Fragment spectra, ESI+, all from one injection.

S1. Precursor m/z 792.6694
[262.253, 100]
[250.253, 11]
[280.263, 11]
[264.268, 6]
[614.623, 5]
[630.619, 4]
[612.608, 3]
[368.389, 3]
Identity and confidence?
Tentatively the lipid HexCer 42:2;O2 (C48H91NO8, [M+H-H2O]+). RT 1417 s.
Peak formulas, by exact mass: m/z 614.623 C42H80NO+; m/z 280.263 C18H34NO+; m/z 264.268 C18H34N+; m/z 262.253 C18H32N+; m/z 250.253 C17H32N+

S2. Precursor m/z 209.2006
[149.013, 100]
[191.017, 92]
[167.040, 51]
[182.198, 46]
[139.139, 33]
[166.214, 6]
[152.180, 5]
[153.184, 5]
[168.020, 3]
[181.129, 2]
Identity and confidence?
Ion formula C13H25N2+; adduct and structure open. A better scan would help confirm this. Much of the strong signal is not assigned to this ion. RT 1428 s.

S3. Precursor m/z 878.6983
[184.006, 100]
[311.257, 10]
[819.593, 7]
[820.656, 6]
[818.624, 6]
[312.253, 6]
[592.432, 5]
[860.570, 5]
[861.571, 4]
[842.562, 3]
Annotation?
Tentative composition C52H97NO7P+. A better scan would help confirm this. RT 1430 s.
Peak formulas, by exact mass: m/z 820.656 C49H91NO6P+ (loss of C3H6O); m/z 592.432 C31H63NO7P+; m/z 312.253 C18H34NO3+; m/z 311.257 C19H35O3+

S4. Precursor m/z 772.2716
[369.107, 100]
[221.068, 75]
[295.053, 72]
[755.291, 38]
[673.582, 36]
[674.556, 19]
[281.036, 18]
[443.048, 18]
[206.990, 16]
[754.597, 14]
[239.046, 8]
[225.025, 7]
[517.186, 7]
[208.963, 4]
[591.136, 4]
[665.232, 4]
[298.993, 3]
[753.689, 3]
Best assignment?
Likely siloxane background ion. A better scan would help confirm this. RT 1433 s.

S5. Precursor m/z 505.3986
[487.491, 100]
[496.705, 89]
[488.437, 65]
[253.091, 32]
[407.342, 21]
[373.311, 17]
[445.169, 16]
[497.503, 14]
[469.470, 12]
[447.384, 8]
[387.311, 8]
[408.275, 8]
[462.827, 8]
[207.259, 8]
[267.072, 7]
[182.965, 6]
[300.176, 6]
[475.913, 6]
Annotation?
Tentative composition C30H53N2O4+. A better scan would help confirm this. RT 1434 s.

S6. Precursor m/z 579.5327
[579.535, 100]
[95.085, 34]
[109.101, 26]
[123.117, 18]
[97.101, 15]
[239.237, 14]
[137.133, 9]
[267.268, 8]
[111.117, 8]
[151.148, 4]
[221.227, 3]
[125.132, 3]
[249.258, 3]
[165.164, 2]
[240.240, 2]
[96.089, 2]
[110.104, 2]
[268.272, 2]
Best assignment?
Tentative composition C37H71O4+. A better scan would help confirm this. RT 1444 s.
Peak formulas, by exact mass: m/z 579.535 precursor; m/z 267.268 C18H35O+; m/z 249.258 C18H33+; m/z 239.237 C16H31O+; m/z 221.227 C16H29+; m/z 165.164 C12H21+; m/z 151.148 C11H19+; m/z 137.133 C10H17+; m/z 125.132 C9H17+; m/z 123.117 C9H15+; m/z 111.117 C8H15+; m/z 109.101 C8H13+; m/z 97.101 C7H13+; m/z 95.085 C7H11+

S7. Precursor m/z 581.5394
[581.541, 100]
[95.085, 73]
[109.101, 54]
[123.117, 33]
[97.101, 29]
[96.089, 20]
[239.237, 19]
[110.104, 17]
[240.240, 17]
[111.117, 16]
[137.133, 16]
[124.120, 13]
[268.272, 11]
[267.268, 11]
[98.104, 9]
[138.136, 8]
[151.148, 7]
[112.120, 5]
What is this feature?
Low-mass fragments fit 111.117 C8H15+, 97.101 C7H13+. RT 1448 s.

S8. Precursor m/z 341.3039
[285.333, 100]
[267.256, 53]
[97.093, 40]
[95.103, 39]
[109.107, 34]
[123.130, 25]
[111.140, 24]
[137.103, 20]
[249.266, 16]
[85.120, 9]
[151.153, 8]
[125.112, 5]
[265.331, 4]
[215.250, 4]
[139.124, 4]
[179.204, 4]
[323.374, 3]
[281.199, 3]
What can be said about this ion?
Tentative composition C21H41O3+. A better scan would help confirm this. Much of the strong signal is not assigned to this ion. RT 1450 s.

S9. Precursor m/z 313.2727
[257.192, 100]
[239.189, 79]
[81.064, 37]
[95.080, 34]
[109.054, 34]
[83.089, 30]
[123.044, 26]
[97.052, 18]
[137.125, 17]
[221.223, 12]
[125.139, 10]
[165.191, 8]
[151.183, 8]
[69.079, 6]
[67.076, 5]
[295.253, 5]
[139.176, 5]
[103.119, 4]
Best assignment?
Tentative composition C19H37O3+. A better scan would help confirm this. Much of the strong signal is not assigned to this ion. RT 1450 s.

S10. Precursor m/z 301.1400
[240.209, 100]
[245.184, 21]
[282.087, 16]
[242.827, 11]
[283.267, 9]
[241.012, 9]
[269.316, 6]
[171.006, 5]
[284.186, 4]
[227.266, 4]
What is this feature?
Ion formula C16H22NaO4+; adduct and structure open. This ion alone may not settle the call. RT 1457 s.

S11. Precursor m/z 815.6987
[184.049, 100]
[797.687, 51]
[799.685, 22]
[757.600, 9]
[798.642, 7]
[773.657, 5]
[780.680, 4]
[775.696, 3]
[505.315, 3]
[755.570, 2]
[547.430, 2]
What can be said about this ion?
Tentative composition C47H96N2O6P+. A better scan would help confirm this. RT 1460 s.

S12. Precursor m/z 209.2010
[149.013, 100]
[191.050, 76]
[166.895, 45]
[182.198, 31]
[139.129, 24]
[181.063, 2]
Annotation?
Tentative composition C13H25N2+. A better scan would help confirm this. Much of the strong signal is not assigned to this ion. RT 1470 s.

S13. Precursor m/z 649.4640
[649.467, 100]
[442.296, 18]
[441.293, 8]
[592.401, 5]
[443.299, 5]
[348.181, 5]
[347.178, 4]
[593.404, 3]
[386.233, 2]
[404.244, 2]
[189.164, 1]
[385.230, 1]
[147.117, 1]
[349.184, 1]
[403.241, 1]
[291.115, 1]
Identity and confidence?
C42H64O3P+; most likely C42H63O3P as [M+H]+. No structure assigned. Likely class: Benzene and substituted derivatives. What was isolated is the M+2 isotope of that ion. RT 1476 s.

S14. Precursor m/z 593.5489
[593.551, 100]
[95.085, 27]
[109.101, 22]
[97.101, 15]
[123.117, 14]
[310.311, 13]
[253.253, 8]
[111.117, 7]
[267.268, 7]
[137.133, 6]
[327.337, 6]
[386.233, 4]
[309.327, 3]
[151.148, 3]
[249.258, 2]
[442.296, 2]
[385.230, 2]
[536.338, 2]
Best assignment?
Tentative composition C38H73O4+. RT 1477 s.
Peak formulas, by exact mass: m/z 593.551 precursor; m/z 267.268 C18H35O+; m/z 253.253 C17H33O+; m/z 249.258 C18H33+; m/z 151.148 C11H19+; m/z 137.133 C10H17+; m/z 123.117 C9H15+; m/z 111.117 C8H15+; m/z 109.101 C8H13+; m/z 97.101 C7H13+; m/z 95.085 C7H11+

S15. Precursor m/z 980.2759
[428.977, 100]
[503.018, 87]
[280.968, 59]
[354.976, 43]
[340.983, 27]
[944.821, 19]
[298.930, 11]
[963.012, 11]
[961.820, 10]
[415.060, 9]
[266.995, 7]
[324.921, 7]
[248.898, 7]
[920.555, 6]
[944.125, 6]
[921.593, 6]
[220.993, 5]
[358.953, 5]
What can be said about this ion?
Likely siloxane background ion. A better scan would help confirm this. RT 1481 s.

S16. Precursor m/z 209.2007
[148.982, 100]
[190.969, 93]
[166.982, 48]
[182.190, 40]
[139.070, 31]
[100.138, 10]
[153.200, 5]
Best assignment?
Ion formula C13H25N2+; adduct and structure open. A better scan would help confirm this. Much of the strong signal is not assigned to this ion. RT 1491 s.

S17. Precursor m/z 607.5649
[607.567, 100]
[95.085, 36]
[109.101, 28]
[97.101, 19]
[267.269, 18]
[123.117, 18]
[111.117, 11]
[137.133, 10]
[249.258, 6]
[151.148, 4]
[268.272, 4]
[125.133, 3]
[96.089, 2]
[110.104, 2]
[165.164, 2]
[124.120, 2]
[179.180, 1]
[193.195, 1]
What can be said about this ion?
Ion formula C39H75O4+; adduct and structure open. RT 1495 s.
Peak formulas, by exact mass: m/z 607.567 precursor; m/z 267.269 C18H35O+; m/z 249.258 C18H33+; m/z 193.195 C14H25+; m/z 179.180 C13H23+; m/z 165.164 C12H21+; m/z 151.148 C11H19+; m/z 137.133 C10H17+; m/z 125.133 C9H17+; m/z 123.117 C9H15+; m/z 111.117 C8H15+; m/z 109.101 C8H13+; m/z 97.101 C7H13+; m/z 95.085 C7H11+

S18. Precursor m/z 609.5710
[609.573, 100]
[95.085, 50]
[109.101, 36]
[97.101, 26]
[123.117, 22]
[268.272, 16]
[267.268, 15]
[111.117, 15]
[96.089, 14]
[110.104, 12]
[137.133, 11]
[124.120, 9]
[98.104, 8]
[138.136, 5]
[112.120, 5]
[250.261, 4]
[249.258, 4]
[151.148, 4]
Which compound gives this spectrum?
Low-mass fragments fit 111.117 C8H15+, 97.101 C7H13+. RT 1499 s.

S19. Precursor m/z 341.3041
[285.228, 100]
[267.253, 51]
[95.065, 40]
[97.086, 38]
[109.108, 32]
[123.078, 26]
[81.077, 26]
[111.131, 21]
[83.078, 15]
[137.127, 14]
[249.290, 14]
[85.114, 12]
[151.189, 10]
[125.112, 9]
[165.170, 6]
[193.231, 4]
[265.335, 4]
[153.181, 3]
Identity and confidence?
Tentative composition C21H41O3+. A better scan would help confirm this. Much of the strong signal is not assigned to this ion. RT 1499 s.

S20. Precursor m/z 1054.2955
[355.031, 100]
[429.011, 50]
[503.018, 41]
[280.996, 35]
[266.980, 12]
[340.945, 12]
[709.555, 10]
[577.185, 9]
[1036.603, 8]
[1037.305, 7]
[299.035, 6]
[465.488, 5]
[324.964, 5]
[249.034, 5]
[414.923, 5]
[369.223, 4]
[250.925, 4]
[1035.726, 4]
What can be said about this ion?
Likely siloxane background ion. A better scan would help confirm this. RT 1505 s.

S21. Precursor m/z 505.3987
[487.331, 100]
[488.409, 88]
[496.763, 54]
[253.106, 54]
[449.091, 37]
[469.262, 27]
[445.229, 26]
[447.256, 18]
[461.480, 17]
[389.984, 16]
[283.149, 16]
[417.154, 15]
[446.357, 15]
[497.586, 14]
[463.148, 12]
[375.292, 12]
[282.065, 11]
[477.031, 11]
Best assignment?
Tentative composition C30H53N2O4+. A better scan would help confirm this. Much of the strong signal is not assigned to this ion. RT 1507 s.

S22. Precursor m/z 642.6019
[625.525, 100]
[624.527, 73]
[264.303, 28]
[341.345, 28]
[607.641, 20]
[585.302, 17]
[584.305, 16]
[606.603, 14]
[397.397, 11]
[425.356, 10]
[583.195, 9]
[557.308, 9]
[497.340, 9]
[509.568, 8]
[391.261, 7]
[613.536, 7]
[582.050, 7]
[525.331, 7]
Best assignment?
Tentative composition C39H80NO5+. RT 1509 s.

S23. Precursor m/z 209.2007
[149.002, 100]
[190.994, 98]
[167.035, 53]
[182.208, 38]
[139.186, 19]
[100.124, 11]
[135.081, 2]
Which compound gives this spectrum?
Ion formula C13H25N2+; adduct and structure open. A better scan would help confirm this. Much of the strong signal is not assigned to this ion. RT 1511 s.

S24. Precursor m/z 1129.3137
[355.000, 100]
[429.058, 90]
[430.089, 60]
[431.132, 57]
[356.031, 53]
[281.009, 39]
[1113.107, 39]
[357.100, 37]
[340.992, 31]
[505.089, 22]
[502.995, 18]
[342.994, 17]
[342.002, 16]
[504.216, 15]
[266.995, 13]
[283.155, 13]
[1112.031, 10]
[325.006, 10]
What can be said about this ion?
Likely siloxane background ion. A better scan would help confirm this. RT 1528 s.

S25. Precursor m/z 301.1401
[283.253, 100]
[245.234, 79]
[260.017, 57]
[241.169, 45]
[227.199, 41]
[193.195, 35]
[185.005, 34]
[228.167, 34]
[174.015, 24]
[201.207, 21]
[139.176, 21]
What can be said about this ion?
Ion formula C16H22NaO4+; adduct and structure open. This ion alone may not settle the call. RT 1529 s.

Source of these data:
Source: Homo sapiens
Mass spectrometer: LTQ Velos ETD
Run details: method: lipidomics LC-MS/MS positive mode; clinical group: reference population (no known metabolic disease); material: cerebrospinal fluid
Data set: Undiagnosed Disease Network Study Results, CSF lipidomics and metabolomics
